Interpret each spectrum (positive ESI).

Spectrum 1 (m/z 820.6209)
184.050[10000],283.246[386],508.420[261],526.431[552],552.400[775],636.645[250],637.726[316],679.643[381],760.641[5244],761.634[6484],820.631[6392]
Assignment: Ion C48H87NO7P+, likely [M+H-H2O]+ of C48H88NO8P; structure open. RT = 21.6 min

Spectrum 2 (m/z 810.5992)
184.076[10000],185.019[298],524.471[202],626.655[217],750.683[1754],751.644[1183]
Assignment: Ion C46H85NO8P+, likely [M+H]+ of C46H84NO8P; structure open. (p = 0.93). RT = 20.5 min.
Peak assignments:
- m/z 184.076 C12H10NO+

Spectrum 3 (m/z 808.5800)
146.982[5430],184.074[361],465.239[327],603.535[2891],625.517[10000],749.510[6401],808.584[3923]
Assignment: Ion formula probably C44H84NNaO8P+. Likely class: Glycerophospholipids. (p = 0.64). RT = 20.8 min.
Peak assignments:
- m/z 146.982 C2H5NaO4P+
- m/z 603.535 C39H71O4+
- m/z 749.510 C41H75NaO8P+ (C3H9N lost)
- m/z 808.584 precursor

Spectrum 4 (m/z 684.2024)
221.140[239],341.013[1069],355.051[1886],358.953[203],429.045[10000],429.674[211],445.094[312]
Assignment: Likely siloxane background ion. This scan alone may not settle the call. (p = 0.93). RT = 21.7 min

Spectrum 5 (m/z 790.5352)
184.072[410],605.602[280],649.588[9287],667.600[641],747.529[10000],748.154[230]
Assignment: Ion formula probably C43H78NNaO8P+. This scan alone may not settle the call. (p = 0.70). RT = 21.2 min.
Peak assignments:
- m/z 747.529 C42H77NaO7P+ (HNCO lost)

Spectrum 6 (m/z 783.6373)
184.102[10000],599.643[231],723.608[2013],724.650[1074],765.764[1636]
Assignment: Likely the lipid SM 40:3;O2 (C45H87N2O6P, [M+H]+). This scan alone may not settle the call. (p = 0.80). RT = 20.7 min.
Peak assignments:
- m/z 723.608 C44H84O5P+ (CH4N2O lost)

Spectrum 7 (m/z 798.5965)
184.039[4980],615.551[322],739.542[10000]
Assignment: Ion formula probably C45H85NO8P+. This scan alone may not settle the call. Some main peaks are unassigned, so the spectrum may be mixed. RT = 20.5 min

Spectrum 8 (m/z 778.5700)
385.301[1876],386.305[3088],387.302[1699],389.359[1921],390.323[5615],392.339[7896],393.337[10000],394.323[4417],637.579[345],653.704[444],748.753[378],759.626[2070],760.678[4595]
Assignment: Ion formula probably C45H81NO7P+. This scan alone may not settle the call. RT = 21.5 min

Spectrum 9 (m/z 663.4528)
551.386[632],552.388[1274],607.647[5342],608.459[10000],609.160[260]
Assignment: Composition C42H64O4P+; not identified further. This scan alone may not settle the call. Some main peaks are unassigned, so the spectrum may be mixed. RT = 21.1 min

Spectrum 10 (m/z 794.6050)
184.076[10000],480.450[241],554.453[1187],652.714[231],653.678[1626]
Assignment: Ion C46H85NO7P+, likely [M+H]+ of C46H84NO7P; structure open. (p = 0.88). RT = 21.0 min.
Peak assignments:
- m/z 184.076 C12H10NO+
- m/z 554.453 C29H65NO6P+

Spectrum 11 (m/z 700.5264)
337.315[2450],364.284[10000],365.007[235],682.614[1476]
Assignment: Ion formula probably C39H75NO7P+. Likely class: Glycerophospholipids. This scan alone may not settle the call. (p = 0.90). RT = 20.6 min.
Peak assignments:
- m/z 364.284 C22H38NO3+

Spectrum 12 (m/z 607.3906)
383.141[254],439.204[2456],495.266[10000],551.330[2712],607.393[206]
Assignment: Ion C38H56O4P+, likely [M+H]+ of C38H55O4P; structure open. (p = 0.88). RT = 21.1 min.
Possible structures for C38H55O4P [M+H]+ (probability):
- CC(C)(C)c1ccc(OP(=O)(Oc2ccc(C(C)(C)C)cc2C(C)(C)C)Oc2ccc(C(C)(C)C)cc2C(C)(C)C)cc1 (in silico), p=0.16
- (2-tert-butylphenyl) bis(2,4-ditert-butylphenyl) phosphate, CC(C)(C)c1ccc(OP(=O)(Oc2ccccc2C(C)(C)C)Oc2ccc(C(C)(C)C)cc2C(C)(C)C)c(C(C)(C)C)c1, p=0.04
- something else, p=0.80
Peak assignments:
- m/z 439.204 C26H32O4P+
- m/z 495.266 C30H40O4P+
- m/z 551.330 C34H48O4P+ (C4H8 lost)
- m/z 607.393 precursor

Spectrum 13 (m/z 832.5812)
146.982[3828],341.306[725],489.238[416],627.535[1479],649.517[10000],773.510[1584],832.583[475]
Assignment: A weak lead: PC 38:4, C46H84NO8P, [M+Na]+. (p = 0.50). RT = 20.8 min.
Peak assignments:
- m/z 146.982 C2H5NaO4P+
- m/z 341.306 C21H41O3+
- m/z 489.238 C25H39NaO6P+
- m/z 773.510 C43H75NaO8P+ (C3H9N lost)
- m/z 832.583 precursor

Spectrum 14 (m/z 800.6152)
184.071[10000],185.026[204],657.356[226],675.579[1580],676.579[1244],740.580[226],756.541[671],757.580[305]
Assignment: Composition C45H87NO8P+; not identified further. RT = 21.4 min

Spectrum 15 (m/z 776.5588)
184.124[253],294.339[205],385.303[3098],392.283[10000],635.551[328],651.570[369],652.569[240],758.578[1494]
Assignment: A weak lead: PE 40:5, C45H80NO8P, [M+H-H2O]+. (p = 0.58). RT = 21.5 min

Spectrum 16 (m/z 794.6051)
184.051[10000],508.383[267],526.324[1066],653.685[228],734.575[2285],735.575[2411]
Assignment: Composition C46H85NO7P+; not identified further. Likely class: Glycerophospholipids. This scan alone may not settle the call. (p = 0.96). RT = 21.6 min.
Peak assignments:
- m/z 184.051 C12H8O2+•

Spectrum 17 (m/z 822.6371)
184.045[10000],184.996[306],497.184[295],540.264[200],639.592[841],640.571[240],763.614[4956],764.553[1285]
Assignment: Ion formula probably C48H89NO7P+. This scan alone may not settle the call. RT = 21.7 min

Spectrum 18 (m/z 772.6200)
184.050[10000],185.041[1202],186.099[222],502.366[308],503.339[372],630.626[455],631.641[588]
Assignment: Ion formula probably C44H87NO7P+. This scan alone may not settle the call. (p = 0.79). RT = 21.8 min.
Peak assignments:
- m/z 631.641 C43H83O2+

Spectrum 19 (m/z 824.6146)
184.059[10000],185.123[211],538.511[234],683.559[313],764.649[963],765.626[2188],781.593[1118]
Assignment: Ion formula probably C47H87NO8P+. This scan alone may not settle the call. RT = 21.5 min

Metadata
Organism: Homo sapiens
Acquired on: LTQ Velos ETD
Material: blood plasma
Method: LC-MS/MS lipidomics, positive mode
Dataset: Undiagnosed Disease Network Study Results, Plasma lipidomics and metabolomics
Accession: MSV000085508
